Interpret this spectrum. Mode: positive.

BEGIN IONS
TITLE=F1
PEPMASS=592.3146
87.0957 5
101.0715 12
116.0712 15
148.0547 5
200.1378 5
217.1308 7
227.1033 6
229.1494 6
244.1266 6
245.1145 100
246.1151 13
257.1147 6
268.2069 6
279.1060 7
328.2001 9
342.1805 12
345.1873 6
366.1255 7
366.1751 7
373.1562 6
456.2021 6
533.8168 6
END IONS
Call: Small ions: 116.0712 C5H10NO2+, 101.0715 C4H9N2O+. No formula scored well. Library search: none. It comes off at 4.4 min.

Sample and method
Source: Staphylococcus epidermidis
Mass spectrometer: maXis
Study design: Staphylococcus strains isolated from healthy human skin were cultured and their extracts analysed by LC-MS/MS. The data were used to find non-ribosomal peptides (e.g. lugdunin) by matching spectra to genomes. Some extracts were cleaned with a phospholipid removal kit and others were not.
Run details: medium: Tryptic Soy Broth; material: bacterial culture supernatant extract; extract: methanol; setting: healthy human skin isolate
Dataset: Staphylococcus healthy skin isolates
